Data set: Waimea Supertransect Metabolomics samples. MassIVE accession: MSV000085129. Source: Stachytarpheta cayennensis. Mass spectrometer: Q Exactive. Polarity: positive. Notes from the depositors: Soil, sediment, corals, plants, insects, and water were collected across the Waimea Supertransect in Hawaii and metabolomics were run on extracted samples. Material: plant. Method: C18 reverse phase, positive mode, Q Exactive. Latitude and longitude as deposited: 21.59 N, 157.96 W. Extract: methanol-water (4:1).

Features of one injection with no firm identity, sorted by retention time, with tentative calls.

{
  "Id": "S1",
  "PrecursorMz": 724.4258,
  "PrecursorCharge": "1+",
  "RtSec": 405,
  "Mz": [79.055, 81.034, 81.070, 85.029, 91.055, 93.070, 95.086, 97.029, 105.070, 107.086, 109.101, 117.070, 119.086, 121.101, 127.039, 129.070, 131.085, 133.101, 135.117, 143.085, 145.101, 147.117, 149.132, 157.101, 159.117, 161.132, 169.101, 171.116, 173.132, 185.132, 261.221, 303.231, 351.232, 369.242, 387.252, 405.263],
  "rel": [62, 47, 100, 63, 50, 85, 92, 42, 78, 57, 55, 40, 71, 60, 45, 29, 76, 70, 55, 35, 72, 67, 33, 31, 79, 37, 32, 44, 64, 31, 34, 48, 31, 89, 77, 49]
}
Ion formula probably C38H62NO12+.
Peaks:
- 79.055: C6H7+
- 81.034: C5H5O+
- 81.070: C6H9+
- 85.029: C4H5O2+
- 91.055: C7H7+
- 93.070: C7H9+
- 95.086: C7H11+
- 97.029: C5H5O2+
- 105.070: C8H9+
- 107.086: C8H11+
- 109.101: C8H13+
- 117.070: C9H9+
- 119.086: C9H11+
- 121.101: C9H13+
- 127.039: C6H7O3+
- 129.070: C10H9+
- 131.085: C10H11+
- 133.101: C10H13+
- 135.117: C10H15+
- 143.085: C11H11+
- 145.101: C11H13+
- 147.117: C11H15+
- 149.132: C11H17+
- 157.101: C12H13+
- 159.117: C12H15+
- 161.132: C12H17+
- 169.101: C13H13+
- 171.116: C13H15+
- 173.132: C13H17+
- 185.132: C14H17+
- 261.221: C18H29O+
- 303.231: C20H31O2+
- 351.232: C24H31O2+
- 369.242: C24H33O3+
- 387.252: C24H35O4+
- 405.263: C24H37O5+

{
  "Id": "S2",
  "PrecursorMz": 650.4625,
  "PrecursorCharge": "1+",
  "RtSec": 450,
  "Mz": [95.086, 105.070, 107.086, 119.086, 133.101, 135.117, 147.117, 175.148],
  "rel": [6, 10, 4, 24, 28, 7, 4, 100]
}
Ion C37H64NO8+, likely [M+NH4]+ of C37H60O8; structure open.
Peaks:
- 95.086: C7H11+
- 105.070: C8H9+
- 107.086: C8H11+
- 119.086: C9H11+
- 133.101: C10H13+
- 135.117: C10H15+
- 147.117: C11H15+
- 175.148: C13H19+

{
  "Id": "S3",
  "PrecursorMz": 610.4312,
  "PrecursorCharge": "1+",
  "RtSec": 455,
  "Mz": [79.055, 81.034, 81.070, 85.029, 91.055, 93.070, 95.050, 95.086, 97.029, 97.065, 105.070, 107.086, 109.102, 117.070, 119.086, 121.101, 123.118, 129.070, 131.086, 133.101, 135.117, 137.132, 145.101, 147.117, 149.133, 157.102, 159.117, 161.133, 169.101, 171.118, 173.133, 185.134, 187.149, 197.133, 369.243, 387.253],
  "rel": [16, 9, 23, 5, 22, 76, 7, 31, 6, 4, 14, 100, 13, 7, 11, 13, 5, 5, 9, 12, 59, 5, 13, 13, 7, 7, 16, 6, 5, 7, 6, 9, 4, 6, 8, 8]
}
Ion C34H60NO8+, likely [M+NH4]+ of C34H56O8; structure open.
Peaks:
- 79.055: C6H7+
- 81.034: C5H5O+
- 81.070: C6H9+
- 85.029: C4H5O2+
- 91.055: C7H7+
- 93.070: C7H9+
- 95.050: C6H7O+
- 95.086: C7H11+
- 97.029: C5H5O2+
- 97.065: C6H9O+
- 105.070: C8H9+
- 107.086: C8H11+
- 109.102: C8H13+
- 117.070: C9H9+
- 119.086: C9H11+
- 121.101: C9H13+
- 123.118: C9H15+
- 129.070: C10H9+
- 131.086: C10H11+
- 133.101: C10H13+
- 135.117: C10H15+
- 137.132: C10H17+
- 145.101: C11H13+
- 147.117: C11H15+
- 149.133: C11H17+
- 157.102: C12H13+
- 159.117: C12H15+
- 161.133: C12H17+
- 169.101: C13H13+
- 171.118: C13H15+
- 173.133: C13H17+
- 185.134: C14H17+
- 187.149: C14H19+
- 197.133: C15H17+

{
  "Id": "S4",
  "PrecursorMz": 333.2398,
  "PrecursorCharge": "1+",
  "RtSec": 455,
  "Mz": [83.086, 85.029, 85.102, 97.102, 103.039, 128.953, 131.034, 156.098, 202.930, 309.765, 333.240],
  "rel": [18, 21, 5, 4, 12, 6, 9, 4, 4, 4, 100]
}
Candidate ion formulas, none certain: C19H34NaO3+ (score 0.10, explains 51%). Small ions: 131.034 C5H7O4+, 103.039 C4H7O3+, 85.102 C6H13+, 85.029 C4H5O2+, 83.086 C6H11+.

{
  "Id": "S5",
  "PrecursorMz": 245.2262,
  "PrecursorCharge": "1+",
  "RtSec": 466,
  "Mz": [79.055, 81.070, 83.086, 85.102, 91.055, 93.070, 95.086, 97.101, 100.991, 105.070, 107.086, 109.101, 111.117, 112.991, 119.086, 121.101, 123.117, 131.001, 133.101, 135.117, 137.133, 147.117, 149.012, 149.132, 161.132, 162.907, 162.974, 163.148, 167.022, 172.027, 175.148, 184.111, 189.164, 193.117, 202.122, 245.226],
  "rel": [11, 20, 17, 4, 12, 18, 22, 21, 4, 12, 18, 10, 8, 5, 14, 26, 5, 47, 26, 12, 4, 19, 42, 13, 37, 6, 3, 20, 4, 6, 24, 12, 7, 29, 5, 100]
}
The ion is C18H29+.
Ranked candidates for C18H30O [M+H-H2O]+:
- octadeca-7,9,12,15-tetraen-6-ol, CCC=CCC=CCC=CC=CC(O)CCCCC, p=0.15
- octadeca-4,6,9,12-tetraen-3-ol, CCCCCC=CCC=CCC=CC=CC(O)CC, p=0.05
- octadeca-3,5,9,12-tetraen-7-ol, CCC=CC=CC(O)CC=CCC=CCCCCC, p=0.05
- none of these, p=0.75
Peaks:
- 79.055: C6H7+ loss of C12H22
- 81.070: C6H9+ loss of C12H20
- 83.086: C6H11+ loss of C12H18
- 85.102: C6H13+ loss of C12H16
- 91.055: C7H7+ loss of C11H22
- 93.070: C7H9+ loss of C11H20
- 95.086: C7H11+ loss of C11H18
- 97.101: C7H13+ loss of C11H16
- 105.070: C8H9+ loss of C10H20
- 107.086: C8H11+ loss of C10H18
- 109.101: C8H13+ loss of C10H16
- 111.117: C8H15+ loss of C10H14
- 119.086: C9H11+ loss of C9H18
- 121.101: C9H13+ loss of C9H16
- 123.117: C9H15+ loss of C9H14
- 133.101: C10H13+ loss of C8H16
- 135.117: C10H15+ loss of C8H14
- 137.133: C10H17+ loss of C8H12
- 147.117: C11H15+ loss of C7H14
- 149.132: C11H17+ loss of C7H12
- 161.132: C12H17+ loss of C6H12
- 163.148: C12H19+ loss of C6H10
- 175.148: C13H19+ loss of C5H10
- 189.164: C14H21+ loss of C4H8
- 245.226: C18H29+ precursor

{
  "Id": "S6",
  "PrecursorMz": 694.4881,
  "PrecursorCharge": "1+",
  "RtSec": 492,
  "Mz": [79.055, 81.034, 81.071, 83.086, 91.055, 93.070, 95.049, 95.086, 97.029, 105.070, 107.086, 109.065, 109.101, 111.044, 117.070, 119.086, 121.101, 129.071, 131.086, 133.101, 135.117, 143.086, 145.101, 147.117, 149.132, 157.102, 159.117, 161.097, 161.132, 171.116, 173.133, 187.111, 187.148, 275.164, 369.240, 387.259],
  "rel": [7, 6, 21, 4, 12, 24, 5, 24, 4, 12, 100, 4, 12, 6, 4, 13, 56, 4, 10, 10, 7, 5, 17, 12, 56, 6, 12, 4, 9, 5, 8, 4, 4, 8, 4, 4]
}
Ion formula probably C39H68NO9+.
Peaks:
- 79.055: C6H7+
- 81.034: C5H5O+
- 81.071: C6H9+
- 83.086: C6H11+
- 91.055: C7H7+
- 93.070: C7H9+
- 95.049: C6H7O+
- 95.086: C7H11+
- 97.029: C5H5O2+
- 105.070: C8H9+
- 107.086: C8H11+
- 109.065: C7H9O+
- 109.101: C8H13+
- 111.044: C6H7O2+
- 117.070: C9H9+
- 119.086: C9H11+
- 121.101: C9H13+
- 129.071: C10H9+
- 131.086: C10H11+
- 133.101: C10H13+
- 135.117: C10H15+
- 143.086: C11H11+
- 145.101: C11H13+
- 147.117: C11H15+
- 149.132: C11H17+
- 157.102: C12H13+
- 159.117: C12H15+
- 161.097: C11H13O+
- 161.132: C12H17+
- 171.116: C13H15+
- 173.133: C13H17+
- 187.148: C14H19+
- 275.164: C17H23O3+

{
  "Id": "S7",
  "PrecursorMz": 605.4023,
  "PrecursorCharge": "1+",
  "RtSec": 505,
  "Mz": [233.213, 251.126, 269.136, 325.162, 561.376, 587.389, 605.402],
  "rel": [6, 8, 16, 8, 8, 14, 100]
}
Ion formula probably C30H62KO9+. Another ion of the same compound would help confirm this.

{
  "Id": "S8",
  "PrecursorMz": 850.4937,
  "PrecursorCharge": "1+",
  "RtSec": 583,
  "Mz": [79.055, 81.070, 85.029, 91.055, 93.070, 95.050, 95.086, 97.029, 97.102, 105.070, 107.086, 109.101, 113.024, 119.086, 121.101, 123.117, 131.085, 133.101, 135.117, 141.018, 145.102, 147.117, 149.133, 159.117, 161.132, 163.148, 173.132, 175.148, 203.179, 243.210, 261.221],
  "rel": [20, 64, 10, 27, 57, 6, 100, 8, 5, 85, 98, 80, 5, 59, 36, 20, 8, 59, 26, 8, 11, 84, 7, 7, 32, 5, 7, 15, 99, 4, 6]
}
Ion formula probably C45H72NO14+.
Peaks:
- 79.055: C6H7+
- 81.070: C6H9+
- 85.029: C4H5O2+
- 91.055: C7H7+
- 93.070: C7H9+
- 95.050: C6H7O+
- 95.086: C7H11+
- 97.029: C5H5O2+
- 97.102: C7H13+
- 105.070: C8H9+
- 107.086: C8H11+
- 109.101: C8H13+
- 113.024: C5H5O3+
- 119.086: C9H11+
- 121.101: C9H13+
- 123.117: C9H15+
- 131.085: C10H11+
- 133.101: C10H13+
- 135.117: C10H15+
- 141.018: C6H5O4+
- 145.102: C11H13+
- 147.117: C11H15+
- 149.133: C11H17+
- 159.117: C12H15+
- 161.132: C12H17+
- 163.148: C12H19+
- 173.132: C13H17+
- 175.148: C13H19+
- 203.179: C15H23+
- 243.210: C18H27+
- 261.221: C18H29O+

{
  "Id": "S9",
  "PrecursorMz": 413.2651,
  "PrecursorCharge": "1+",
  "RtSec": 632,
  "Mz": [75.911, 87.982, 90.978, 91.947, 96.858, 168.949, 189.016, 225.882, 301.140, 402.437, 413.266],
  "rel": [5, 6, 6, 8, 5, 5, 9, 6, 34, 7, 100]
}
Ion formula probably C24H38NaO4+.
